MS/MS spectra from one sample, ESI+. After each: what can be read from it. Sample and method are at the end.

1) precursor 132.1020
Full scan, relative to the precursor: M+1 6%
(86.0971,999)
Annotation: Mass differences fit CH2O2 to 86.0971. Likely formula C6H13NO2 ([M+H]+, ion C6H14NO2+). Class: Carboxylic acids and derivatives. It comes off at 427 s.
Chance of each structure for C6H13NO2 [M+H]+: Isoleucine, CCC(C)C(N)C(=O)O (0.27); Leucine, CC(C)CC(N)C(=O)O (0.06); not listed (0.67)

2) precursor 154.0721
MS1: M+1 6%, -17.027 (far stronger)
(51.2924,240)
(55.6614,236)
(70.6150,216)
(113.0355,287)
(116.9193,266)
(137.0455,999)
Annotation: Mass differences fit NH3 to 137.0455. Likely formula C5H7N5O ([M+H]+, ion C5H8N5O+). Much of the strong signal is not assigned to this ion. It comes off at 413 s.

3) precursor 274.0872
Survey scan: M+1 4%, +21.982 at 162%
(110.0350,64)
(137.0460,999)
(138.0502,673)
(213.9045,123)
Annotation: Composition C10H9N8O2+; not identified further. The selected precursor is its M+1 isotope peak. It comes off at 417 s.

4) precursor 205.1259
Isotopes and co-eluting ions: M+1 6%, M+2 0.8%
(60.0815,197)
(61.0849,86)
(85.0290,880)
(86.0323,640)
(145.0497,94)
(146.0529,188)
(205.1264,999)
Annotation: Mass differences fit C3H9N to 146.0529. Composition C9H18NO4+; not identified further. Class: Carboxylic acids and derivatives. The selected precursor is its M+1 isotope peak. It comes off at 445 s.

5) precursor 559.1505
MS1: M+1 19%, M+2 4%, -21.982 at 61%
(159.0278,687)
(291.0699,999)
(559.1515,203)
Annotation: Composition C20H24N8NaO10+; not identified further. This scan alone may not settle the call. It comes off at 447 s.

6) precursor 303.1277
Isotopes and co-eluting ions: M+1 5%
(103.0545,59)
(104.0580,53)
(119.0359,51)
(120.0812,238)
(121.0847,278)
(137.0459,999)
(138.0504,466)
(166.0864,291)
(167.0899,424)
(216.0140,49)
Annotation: Low-mass fragments fit 137.0459 C5H5N4O+, 120.0812 C8H10N+, 103.0545 C8H7+. Formula candidates: C15H19N4OS+ (score 0.08, explains 68%). It comes off at 410 s.

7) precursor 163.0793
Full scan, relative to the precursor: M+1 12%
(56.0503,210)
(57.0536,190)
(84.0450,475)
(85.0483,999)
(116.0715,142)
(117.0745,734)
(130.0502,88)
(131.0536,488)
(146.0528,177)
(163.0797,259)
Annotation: Mass differences fit NH3 to 146.0528, CH4O to 131.0536, CH2O2 to 117.0745. Composition C6H12NO4+; not identified further. The selected precursor is its M+1 isotope peak. It comes off at 453 s.

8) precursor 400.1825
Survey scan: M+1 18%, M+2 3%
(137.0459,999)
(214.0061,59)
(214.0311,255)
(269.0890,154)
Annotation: Low-mass fragments fit 137.0459 C5H5N4O+. Formula candidates: C16H26N5O7+ (score 0.13, explains 49%). It comes off at 445 s.

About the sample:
Source: Mus musculus
Mass spectrometer: Thermo Q Exactive HF hybrid Orbitrap
Material: Retina
Time: postnatal day 10
Extract: 80% methanol
Health: hyperglycemia-associated retinopathy (phase I ROP model)
Strain: C57BL/6J
Treatment: streptozotocin 50 mg/kg/day i.p. P1-P9
Method: HILIC; SeQuant ZIC-pHILIC (150 x 2.1mm, 5um)
Study: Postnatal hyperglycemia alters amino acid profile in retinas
